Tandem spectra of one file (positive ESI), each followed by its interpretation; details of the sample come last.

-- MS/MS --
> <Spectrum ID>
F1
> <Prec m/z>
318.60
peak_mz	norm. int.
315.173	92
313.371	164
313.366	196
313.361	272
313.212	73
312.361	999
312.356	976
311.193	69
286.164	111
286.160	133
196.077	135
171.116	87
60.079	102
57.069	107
Unassigned. It comes off at 31.1 min.

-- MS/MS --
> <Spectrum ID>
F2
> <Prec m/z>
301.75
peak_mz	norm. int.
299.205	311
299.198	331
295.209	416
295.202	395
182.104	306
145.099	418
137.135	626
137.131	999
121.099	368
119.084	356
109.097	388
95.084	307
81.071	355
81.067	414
No annotation. It comes off at 31.0 min.

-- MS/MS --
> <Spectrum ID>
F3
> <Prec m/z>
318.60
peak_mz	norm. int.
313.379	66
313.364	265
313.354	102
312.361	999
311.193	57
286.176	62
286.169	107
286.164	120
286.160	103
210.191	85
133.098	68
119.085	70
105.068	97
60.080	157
Unassigned. It comes off at 31.0 min.

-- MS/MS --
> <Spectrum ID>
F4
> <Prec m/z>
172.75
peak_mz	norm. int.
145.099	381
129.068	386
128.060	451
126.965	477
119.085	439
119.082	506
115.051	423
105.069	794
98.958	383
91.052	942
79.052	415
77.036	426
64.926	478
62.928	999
Not annotated. It comes off at 31.0 min.

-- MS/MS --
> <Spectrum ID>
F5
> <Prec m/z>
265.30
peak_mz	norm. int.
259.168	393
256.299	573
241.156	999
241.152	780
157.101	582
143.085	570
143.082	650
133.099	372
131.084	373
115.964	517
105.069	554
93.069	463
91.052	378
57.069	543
Not annotated. It comes off at 30.9 min.

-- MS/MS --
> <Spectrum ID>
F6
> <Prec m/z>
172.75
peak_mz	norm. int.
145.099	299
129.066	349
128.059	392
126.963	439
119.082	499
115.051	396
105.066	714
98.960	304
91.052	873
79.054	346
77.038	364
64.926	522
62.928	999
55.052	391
Not annotated. It comes off at 31.1 min.

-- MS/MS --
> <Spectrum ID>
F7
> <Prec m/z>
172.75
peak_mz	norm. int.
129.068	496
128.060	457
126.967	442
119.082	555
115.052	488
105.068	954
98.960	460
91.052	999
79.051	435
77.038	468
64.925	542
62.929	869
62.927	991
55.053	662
Not annotated. It comes off at 31.1 min.

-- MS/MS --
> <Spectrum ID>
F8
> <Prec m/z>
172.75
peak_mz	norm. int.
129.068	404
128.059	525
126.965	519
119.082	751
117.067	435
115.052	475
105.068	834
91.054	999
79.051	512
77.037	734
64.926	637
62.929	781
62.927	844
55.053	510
Unassigned. It comes off at 30.9 min.

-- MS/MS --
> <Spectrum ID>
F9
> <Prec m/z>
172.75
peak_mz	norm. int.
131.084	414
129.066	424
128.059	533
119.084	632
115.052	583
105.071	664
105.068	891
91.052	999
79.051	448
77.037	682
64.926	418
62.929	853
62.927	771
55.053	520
Not annotated. It comes off at 31.0 min.

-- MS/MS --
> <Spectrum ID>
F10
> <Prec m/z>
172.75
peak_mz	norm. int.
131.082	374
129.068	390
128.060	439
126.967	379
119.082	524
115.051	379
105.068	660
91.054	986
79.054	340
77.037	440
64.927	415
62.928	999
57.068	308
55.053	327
Not annotated. It comes off at 31.0 min.

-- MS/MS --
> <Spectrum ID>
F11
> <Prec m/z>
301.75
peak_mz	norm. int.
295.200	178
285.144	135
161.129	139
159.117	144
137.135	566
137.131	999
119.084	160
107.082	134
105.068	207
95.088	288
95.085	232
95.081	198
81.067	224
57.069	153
Fragments with one fitting formula: 95.085 C7H11+. It comes off at 31.0 min.

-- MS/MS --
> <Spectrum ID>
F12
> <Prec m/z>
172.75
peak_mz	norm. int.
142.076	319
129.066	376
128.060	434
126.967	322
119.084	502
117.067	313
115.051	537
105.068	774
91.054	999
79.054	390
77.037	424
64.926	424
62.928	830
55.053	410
No annotation. It comes off at 31.0 min.

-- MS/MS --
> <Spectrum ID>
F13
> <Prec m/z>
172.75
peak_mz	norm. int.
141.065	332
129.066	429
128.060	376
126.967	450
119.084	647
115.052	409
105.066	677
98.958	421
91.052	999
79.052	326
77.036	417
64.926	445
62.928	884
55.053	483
Unknown. It comes off at 31.0 min.

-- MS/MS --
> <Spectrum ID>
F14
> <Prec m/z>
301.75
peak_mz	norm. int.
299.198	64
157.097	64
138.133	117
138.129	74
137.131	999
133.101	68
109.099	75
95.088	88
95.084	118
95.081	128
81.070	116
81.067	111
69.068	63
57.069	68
Fragments with one fitting formula: 81.070 C6H9+. It comes off at 30.9 min.

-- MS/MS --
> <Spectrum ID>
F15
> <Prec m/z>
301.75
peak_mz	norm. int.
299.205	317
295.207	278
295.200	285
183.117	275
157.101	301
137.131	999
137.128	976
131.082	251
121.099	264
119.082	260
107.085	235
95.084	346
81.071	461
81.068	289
Unassigned. It comes off at 31.0 min.

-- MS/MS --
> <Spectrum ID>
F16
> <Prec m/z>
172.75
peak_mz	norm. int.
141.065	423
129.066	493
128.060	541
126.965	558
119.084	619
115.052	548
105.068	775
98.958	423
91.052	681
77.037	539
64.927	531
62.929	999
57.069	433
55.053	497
Not annotated. It comes off at 31.0 min.

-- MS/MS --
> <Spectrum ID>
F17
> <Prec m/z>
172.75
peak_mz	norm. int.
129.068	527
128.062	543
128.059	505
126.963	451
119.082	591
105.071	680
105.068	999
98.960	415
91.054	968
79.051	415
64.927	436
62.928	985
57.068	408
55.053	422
Not annotated. It comes off at 31.1 min.

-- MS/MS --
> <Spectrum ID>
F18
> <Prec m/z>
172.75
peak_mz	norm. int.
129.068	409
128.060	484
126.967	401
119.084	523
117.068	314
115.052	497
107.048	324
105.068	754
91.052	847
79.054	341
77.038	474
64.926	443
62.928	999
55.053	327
Unassigned. It comes off at 31.0 min.

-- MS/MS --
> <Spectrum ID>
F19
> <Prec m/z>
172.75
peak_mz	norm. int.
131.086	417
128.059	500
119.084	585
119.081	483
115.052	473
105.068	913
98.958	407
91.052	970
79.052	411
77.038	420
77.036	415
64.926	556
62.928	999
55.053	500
No annotation. It comes off at 31.1 min.

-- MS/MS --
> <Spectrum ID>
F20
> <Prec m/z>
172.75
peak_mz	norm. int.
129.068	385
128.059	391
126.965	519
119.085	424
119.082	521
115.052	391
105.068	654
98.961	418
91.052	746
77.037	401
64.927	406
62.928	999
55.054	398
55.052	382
Not annotated. It comes off at 31.0 min.

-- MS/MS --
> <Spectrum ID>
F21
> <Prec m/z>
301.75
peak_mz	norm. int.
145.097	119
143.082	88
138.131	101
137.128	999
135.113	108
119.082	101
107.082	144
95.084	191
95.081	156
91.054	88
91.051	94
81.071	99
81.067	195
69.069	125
No annotation. It comes off at 30.9 min.

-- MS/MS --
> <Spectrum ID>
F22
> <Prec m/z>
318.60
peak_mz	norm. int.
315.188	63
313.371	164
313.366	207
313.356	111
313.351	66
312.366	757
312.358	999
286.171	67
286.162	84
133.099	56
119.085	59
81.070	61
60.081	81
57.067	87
Fragments with one fitting formula: 81.070 C6H9+, 60.081 C3H10N+. It comes off at 31.0 min.

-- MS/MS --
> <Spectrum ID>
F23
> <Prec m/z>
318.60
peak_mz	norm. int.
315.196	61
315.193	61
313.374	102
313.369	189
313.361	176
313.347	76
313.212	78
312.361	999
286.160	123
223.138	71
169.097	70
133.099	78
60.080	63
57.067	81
Not annotated. It comes off at 31.1 min.

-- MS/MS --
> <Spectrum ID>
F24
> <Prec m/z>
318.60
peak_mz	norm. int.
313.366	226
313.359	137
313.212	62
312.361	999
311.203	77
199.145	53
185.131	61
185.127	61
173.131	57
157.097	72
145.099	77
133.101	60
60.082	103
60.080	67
Unknown. It comes off at 31.0 min.

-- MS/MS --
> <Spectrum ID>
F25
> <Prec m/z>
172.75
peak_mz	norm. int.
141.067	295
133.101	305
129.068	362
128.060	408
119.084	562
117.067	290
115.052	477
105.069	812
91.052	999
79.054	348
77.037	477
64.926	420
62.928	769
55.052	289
Unassigned. It comes off at 31.0 min.

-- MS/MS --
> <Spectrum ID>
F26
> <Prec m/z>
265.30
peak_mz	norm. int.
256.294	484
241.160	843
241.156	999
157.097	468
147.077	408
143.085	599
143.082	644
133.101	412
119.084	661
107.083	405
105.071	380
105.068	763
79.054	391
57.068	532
No annotation. It comes off at 30.9 min.

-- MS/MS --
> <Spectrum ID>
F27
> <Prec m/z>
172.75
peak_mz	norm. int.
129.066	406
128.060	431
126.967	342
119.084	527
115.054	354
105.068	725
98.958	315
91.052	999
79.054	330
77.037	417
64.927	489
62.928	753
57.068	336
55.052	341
No annotation. It comes off at 31.1 min.

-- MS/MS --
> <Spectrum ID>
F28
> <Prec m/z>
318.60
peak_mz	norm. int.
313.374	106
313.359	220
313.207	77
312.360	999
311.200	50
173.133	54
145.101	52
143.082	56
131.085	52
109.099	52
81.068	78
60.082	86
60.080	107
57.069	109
No annotation. It comes off at 31.0 min.

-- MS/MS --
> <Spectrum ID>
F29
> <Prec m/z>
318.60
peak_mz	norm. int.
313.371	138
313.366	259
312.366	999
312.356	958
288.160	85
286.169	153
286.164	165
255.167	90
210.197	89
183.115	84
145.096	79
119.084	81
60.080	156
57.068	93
Unknown. It comes off at 31.1 min.

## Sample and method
Species named by the depositors: Water
Preparation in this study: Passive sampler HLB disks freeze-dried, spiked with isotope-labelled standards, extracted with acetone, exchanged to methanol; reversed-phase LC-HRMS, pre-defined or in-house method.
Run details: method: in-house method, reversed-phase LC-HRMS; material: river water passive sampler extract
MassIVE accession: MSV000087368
